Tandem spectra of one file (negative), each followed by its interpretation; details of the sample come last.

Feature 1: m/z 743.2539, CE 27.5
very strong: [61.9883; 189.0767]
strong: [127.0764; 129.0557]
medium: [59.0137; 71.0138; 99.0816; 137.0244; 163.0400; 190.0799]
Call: Fragments with one fitting formula: 137.0244 C7H5O3-, 129.0557 C6H9O3-, 127.0764 C7H11O2-, 99.0816 C6H11O-, 71.0138 C3H3O2-, 59.0137 C2H3O2-. No formula scored well. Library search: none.

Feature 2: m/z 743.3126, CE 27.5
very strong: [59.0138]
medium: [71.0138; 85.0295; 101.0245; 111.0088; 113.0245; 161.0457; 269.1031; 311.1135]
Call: Tentative composition C35H51O17-.
Annotated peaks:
- m/z 269.1031 C13H17O6-
- m/z 161.0457 C6H9O5-
- m/z 113.0245 C5H5O3-
- m/z 111.0088 C5H3O3-
- m/z 101.0245 C4H5O3-
- m/z 85.0295 C4H5O2-
- m/z 71.0138 C3H3O2-
- m/z 59.0138 C2H3O2-

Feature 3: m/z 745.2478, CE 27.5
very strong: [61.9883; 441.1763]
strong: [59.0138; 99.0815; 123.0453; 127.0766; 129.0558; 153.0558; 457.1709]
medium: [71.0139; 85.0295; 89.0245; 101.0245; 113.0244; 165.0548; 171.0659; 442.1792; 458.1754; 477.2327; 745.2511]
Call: Fragments with one fitting formula: 153.0558 C8H9O3-, 129.0558 C6H9O3-, 127.0766 C7H11O2-, 123.0453 C7H7O2-, 101.0245 C4H5O3-, 99.0815 C6H11O-, 71.0139 C3H3O2-, 59.0138 C2H3O2-. No formula scored well. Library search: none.

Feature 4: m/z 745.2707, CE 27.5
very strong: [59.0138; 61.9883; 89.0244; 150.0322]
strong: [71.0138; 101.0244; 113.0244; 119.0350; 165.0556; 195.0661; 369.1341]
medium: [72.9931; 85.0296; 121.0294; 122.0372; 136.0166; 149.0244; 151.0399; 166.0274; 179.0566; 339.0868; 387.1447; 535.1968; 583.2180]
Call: The ion is C37H45O16-.
Annotated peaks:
- m/z 195.0661 C10H11O4-
- m/z 179.0566 C6H11O6-
- m/z 165.0556 C9H9O3-
- m/z 151.0399 C8H7O3-
- m/z 150.0322 C8H6O3-•
- m/z 149.0244 C8H5O3-
- m/z 121.0294 C7H5O2-
- m/z 119.0350 C4H7O4-
- m/z 113.0244 C5H5O3-
- m/z 101.0244 C4H5O3-
- m/z 89.0244 C3H5O3-
- m/z 85.0296 C4H5O2-
- m/z 72.9931 C2HO3-
- m/z 71.0138 C3H3O2-
- m/z 59.0138 C2H3O2-

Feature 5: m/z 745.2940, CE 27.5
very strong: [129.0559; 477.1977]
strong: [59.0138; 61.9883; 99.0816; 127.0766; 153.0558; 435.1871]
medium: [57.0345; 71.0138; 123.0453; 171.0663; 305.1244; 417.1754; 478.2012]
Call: Fragments with one fitting formula: 153.0558 C8H9O3-, 129.0559 C6H9O3-, 127.0766 C7H11O2-, 99.0816 C6H11O-, 59.0138 C2H3O2-, 57.0345 C3H5O-. Tentative formulas, best first: C35H45N4O14-, score 0.08. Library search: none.

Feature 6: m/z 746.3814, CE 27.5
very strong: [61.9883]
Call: Tentative formulas, best first: C45H52N3O7-, score 0.22. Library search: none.

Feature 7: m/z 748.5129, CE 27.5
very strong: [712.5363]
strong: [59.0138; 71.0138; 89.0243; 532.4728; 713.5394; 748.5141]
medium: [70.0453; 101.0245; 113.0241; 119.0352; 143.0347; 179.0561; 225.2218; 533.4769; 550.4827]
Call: The ion is C40H75ClNO9-.

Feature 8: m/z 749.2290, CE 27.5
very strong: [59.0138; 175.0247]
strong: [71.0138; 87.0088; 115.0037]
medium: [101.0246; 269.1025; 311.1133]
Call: Fragments with one fitting formula: 115.0037 C4H3O4-, 87.0088 C3H3O3-, 71.0138 C3H3O2-, 59.0138 C2H3O2-. No formula scored well. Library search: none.

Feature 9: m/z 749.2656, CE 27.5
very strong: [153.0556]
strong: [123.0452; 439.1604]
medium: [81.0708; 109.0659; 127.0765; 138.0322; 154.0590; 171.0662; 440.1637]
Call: Ion C36H45O17-, likely [M-H]- of C36H46O17; structure open.
Annotated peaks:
- m/z 171.0662 C8H11O4-
- m/z 153.0556 C8H9O3-
- m/z 127.0765 C7H11O2-
- m/z 123.0452 C7H7O2-
- m/z 109.0659 C7H9O-
- m/z 81.0708 C6H9-

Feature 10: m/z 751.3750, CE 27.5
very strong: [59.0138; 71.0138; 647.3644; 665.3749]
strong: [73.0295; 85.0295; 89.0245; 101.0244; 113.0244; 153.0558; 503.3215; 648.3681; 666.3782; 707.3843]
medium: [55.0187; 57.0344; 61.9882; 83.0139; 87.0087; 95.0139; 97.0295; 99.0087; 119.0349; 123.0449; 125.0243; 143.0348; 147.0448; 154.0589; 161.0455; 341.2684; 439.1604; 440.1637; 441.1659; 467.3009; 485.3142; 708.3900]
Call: Tentative composition C35H59O17-.
Annotated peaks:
- m/z 485.3142 C26H45O8-
- m/z 161.0455 C6H9O5-
- m/z 153.0558 C8H9O3-
- m/z 147.0448 C9H7O2-
- m/z 143.0348 C6H7O4-
- m/z 125.0243 C6H5O3-
- m/z 123.0449 C7H7O2-
- m/z 119.0349 C4H7O4-
- m/z 113.0244 C5H5O3-
- m/z 101.0244 C4H5O3-
- m/z 99.0087 C4H3O3-
- m/z 97.0295 C5H5O2-
- m/z 95.0139 C5H3O2-
- m/z 89.0245 C3H5O3-
- m/z 87.0087 C3H3O3-
- m/z 85.0295 C4H5O2-
- m/z 83.0139 C4H3O2-
- m/z 73.0295 C3H5O2-
- m/z 71.0138 C3H3O2-
- m/z 59.0138 C2H3O2-
- m/z 57.0344 C3H5O-
- m/z 55.0187 C3H3O-

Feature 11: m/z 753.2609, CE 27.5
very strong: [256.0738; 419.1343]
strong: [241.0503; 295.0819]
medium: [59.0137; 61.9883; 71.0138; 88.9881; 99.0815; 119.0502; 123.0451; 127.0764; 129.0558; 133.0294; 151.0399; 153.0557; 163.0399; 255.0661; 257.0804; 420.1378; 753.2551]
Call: Tentative composition C35H45O18-.

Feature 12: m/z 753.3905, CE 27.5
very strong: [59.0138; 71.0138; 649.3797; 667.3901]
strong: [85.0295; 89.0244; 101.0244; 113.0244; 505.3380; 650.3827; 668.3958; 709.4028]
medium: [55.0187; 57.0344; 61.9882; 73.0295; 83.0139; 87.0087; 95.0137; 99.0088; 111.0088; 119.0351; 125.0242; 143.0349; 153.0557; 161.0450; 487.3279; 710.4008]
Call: The ion is C35H61O17-.
Annotated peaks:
- m/z 709.4028 C34H61O15- (CO2 lost)
- m/z 487.3279 C26H47O8-
- m/z 153.0557 C8H9O3-
- m/z 143.0349 C6H7O4-
- m/z 125.0242 C6H5O3-
- m/z 119.0351 C4H7O4-
- m/z 113.0244 C5H5O3-
- m/z 111.0088 C5H3O3-
- m/z 101.0244 C4H5O3-
- m/z 99.0088 C4H3O3-
- m/z 95.0137 C5H3O2-
- m/z 89.0244 C3H5O3-
- m/z 87.0087 C3H3O3-
- m/z 85.0295 C4H5O2-
- m/z 83.0139 C4H3O2-
- m/z 73.0295 C3H5O2-
- m/z 71.0138 C3H3O2-
- m/z 59.0138 C2H3O2-
- m/z 57.0344 C3H5O-
- m/z 55.0187 C3H3O-

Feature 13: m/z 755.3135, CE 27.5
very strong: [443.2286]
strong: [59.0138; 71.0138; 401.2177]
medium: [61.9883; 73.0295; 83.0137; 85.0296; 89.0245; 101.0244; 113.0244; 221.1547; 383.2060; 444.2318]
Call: Tentative composition C36H51O17-.

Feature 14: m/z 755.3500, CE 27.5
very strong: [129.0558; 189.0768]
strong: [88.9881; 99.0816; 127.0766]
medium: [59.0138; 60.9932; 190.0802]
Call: Tentative composition C37H55O16-.
Annotated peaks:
- m/z 189.0768 C8H13O5-
- m/z 129.0558 C6H9O3-
- m/z 127.0766 C7H11O2-
- m/z 99.0816 C6H11O-
- m/z 88.9881 C2HO4-
- m/z 60.9932 CHO3-
- m/z 59.0138 C2H3O2-

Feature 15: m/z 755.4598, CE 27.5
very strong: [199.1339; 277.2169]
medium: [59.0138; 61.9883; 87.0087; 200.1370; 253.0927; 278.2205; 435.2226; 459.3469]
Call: Fragments with one fitting formula: 87.0087 C3H3O3-, 59.0138 C2H3O2-. No formula scored well. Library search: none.

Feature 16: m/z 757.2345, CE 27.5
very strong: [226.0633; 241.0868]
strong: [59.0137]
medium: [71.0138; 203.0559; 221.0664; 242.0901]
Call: Tentative composition C37H41O17-.

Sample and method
Source given for the study: Bletilla striata
Instrument: Q Exactive
Study: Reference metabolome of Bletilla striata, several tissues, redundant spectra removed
